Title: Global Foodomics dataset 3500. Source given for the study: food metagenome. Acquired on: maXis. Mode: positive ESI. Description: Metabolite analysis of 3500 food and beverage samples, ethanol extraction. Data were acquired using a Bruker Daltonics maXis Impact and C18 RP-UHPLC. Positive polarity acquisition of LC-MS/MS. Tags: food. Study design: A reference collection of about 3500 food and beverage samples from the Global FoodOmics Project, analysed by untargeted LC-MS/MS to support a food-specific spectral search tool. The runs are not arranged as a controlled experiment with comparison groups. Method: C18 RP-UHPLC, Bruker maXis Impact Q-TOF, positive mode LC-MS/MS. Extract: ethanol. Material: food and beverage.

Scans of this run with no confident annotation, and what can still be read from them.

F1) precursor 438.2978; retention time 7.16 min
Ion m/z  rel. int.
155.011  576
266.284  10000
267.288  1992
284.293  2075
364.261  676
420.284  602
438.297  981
Ion formula C21H45NO6P+; adduct and structure open. This scan alone may not settle the call. (p = 0.96)

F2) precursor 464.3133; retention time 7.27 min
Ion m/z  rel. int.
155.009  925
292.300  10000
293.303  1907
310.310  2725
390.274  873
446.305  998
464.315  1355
A weak lead: LPE O-18:2, C23H46NO6P, [M+H]+. This scan alone may not settle the call. (p = 0.52)

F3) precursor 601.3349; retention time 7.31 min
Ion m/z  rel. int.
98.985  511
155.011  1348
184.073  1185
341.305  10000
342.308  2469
Likely the lipid LPI 18:0 (C27H53O12P, [M+H]+). (p = 0.78)

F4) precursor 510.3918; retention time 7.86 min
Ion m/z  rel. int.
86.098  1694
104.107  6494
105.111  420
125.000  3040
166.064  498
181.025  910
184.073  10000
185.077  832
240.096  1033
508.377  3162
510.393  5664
Main product ions: 184.073 C5H15NO4P+, 125.000 C2H6O4P+, 104.107 C5H14NO+. Likely formula C26H56NO6P ([M+H]+, ion C26H57NO6P+). Likely class: Glycerophospholipids. (p = 0.98)

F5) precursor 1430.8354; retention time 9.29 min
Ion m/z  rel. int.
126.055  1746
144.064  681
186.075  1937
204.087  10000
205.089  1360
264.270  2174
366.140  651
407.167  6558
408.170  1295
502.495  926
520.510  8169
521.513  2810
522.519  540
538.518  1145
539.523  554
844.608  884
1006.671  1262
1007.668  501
Tentatively i-Forssman d18:1/16:0, CCCCCCCCCCCCCC=CC(O)C(COC1OC(CO)C(OC2OC(CO)C(O)C(OC3OC(CO)C(O)C(OC4OC(CO)C(O)C(OC5OC(CO)C(O)C(O)C5NC(C)=O)C4NC(C)=O)C3O)C2O)C(O)C1O)NC(=O)CCCCCCCCCCCCCCC or a related isomer (C68H123N3O28, [M+H]+). Likely class: Sphingolipids. (p = 0.53).
Candidates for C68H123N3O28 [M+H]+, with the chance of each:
Forssman d18:1/16:0, CCCCCCCCCCCCCC=CC(O)C(COC1OC(CO)C(OC2OC(CO)C(OC3OC(CO)C(O)C(OC4OC(CO)C(O)C(OC5OC(CO)C(O)C(O)C5NC(C)=O)C4NC(C)=O)C3O)C(O)C2O)C(O)C1O)NC(=O)CCCCCCCCCCCCCCC (0.19)
i-Forssman d18:1/16:0, CCCCCCCCCCCCCC=CC(O)C(COC1OC(CO)C(OC2OC(CO)C(O)C(OC3OC(CO)C(O)C(OC4OC(CO)C(O)C(OC5OC(CO)C(O)C(O)C5NC(C)=O)C4NC(C)=O)C3O)C2O)C(O)C1O)NC(=O)CCCCCCCCCCCCCCC (0.17)
CCCCCCCCCCCCCC=CC(O)C(COC1OC(CO)C(OC2OC(CO)C(OC3OC(CO)C(O)C(OC4OC(COC5OC(CO)C(O)C(O)C5NC(C)=O)C(O)C(O)C4NC(C)=O)C3O)C(O)C2O)C(O)C1O)NC(=O)CCCCCCCCCCCCCCC (0.04)
other (0.60)

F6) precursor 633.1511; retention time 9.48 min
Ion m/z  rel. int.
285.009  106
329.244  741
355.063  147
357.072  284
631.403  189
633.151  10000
Reads as siloxane background ion. This scan alone may not settle the call. (p = 0.93)

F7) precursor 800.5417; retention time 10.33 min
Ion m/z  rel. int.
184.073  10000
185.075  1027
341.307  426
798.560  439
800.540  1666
Best ion formula, uncertain: C43H79NO10P+.

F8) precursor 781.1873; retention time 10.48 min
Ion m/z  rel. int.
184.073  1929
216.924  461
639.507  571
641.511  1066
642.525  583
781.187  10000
Reads as siloxane background ion. This scan alone may not settle the call. (p = 0.93)

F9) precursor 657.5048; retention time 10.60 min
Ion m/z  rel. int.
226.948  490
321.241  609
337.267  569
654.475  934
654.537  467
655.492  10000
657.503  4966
Best ion formula, uncertain: C39H70NaO6+.

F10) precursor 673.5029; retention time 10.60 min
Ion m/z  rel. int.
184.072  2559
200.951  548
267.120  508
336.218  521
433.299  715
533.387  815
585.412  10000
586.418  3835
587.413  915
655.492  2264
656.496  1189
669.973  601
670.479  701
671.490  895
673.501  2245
Losses from the precursor: H2O to 655.492. Best ion formula, uncertain: C39H70NaO7+. (p = 0.54).
Candidates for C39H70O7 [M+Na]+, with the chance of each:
CCCCCCCCC1OC1CCCCCCCC(=O)OCCCOC(=O)CCCCCCCC1OC1CC1OC1CCCCC (0.08)
other (0.92)

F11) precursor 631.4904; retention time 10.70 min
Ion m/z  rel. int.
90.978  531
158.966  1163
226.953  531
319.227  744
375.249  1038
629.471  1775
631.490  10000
Best ion formula, uncertain: C39H67O6+. This scan alone may not settle the call.

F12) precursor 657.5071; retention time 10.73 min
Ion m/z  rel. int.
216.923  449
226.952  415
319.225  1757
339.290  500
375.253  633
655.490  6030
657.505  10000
Ion formula C39H70NaO6+; adduct and structure open.

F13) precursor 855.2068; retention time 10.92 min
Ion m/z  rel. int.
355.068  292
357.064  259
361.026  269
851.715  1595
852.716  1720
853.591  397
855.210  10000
Reads as siloxane background ion. This scan alone may not settle the call. (p = 0.93)

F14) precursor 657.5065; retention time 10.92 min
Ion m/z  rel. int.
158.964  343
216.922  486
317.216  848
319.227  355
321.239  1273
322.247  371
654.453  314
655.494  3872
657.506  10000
Ion formula C39H70NaO6+; adduct and structure open. This scan alone may not settle the call.

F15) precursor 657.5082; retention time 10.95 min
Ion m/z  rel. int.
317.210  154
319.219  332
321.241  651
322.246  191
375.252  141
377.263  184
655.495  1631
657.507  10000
Ion formula C39H70NaO6+; adduct and structure open. This scan alone may not settle the call.
